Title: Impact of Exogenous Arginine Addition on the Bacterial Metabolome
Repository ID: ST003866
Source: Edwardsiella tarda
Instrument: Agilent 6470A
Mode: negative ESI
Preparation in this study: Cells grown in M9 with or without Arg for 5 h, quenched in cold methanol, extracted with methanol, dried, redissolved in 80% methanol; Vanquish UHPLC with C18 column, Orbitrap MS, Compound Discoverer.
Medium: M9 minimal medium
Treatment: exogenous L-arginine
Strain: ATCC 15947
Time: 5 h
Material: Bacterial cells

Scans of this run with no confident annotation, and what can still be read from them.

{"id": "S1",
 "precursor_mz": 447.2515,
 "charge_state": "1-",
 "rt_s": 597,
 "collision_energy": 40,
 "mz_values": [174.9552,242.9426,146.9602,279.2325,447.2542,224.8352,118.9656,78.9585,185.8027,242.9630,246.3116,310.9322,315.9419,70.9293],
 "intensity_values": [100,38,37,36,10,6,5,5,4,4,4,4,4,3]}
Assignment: Likely formula C22H41O7P ([M-H]-, ion C22H40O7P-). Much of the strong signal is not assigned to this ion. The spectrum may be mixed.

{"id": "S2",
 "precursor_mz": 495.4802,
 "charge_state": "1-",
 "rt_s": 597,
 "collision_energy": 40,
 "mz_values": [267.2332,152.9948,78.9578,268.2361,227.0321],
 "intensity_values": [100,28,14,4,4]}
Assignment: Tentative formulas, best first: C32H63O3-, score 0.41. The spectrum may be mixed.

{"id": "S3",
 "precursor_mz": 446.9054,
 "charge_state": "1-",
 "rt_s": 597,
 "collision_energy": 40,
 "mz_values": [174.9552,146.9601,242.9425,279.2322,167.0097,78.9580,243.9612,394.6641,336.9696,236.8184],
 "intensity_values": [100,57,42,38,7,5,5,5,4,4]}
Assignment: Reads as inorganic or metal-containing ion. This scan alone may not settle the call. (p = 0.78)

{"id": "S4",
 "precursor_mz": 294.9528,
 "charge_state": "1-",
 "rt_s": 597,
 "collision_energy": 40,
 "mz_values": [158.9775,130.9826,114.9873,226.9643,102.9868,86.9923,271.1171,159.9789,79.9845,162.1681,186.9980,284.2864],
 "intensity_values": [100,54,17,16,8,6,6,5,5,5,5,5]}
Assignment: Reads as inorganic or metal-containing ion. (p = 0.80) The spectrum may be mixed.

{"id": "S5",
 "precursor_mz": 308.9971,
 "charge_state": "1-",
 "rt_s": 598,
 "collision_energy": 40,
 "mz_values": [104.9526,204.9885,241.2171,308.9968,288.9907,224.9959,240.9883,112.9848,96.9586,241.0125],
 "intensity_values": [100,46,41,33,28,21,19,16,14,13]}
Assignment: Tentative composition C12H3F6O3-. The spectrum may be mixed.

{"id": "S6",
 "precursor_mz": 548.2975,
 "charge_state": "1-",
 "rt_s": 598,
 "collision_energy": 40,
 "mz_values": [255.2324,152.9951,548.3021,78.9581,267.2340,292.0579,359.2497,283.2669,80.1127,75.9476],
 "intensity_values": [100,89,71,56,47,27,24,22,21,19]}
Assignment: Tentative formulas, best first: C26H47NO9P-, score 0.80. The first would be C26H48NO9P as [M-H]-. Assuming C26H47NO9P-: main product ions: 267.2340 C17H31O2-, 255.2324 C16H31O2-, 152.9951 C3H6O5P-, 78.9581 O3P-.

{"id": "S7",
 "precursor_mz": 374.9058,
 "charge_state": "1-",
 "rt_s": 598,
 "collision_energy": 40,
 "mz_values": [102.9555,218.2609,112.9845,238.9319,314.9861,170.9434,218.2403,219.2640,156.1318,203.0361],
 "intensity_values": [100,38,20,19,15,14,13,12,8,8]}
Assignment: Probably not a sample metabolite as such: salt cluster ion, C5H5O10ClNa5-. This scan alone may not settle the call. (p = 0.95) The spectrum may be mixed.

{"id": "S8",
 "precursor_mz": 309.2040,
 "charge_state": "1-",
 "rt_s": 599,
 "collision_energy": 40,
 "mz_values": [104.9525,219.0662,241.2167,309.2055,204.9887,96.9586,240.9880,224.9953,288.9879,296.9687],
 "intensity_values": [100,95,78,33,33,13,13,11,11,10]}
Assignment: Tentative composition C16H30NaO4-. This ion alone may not settle the call. Much of the strong signal is not assigned to this ion. The spectrum may be mixed.
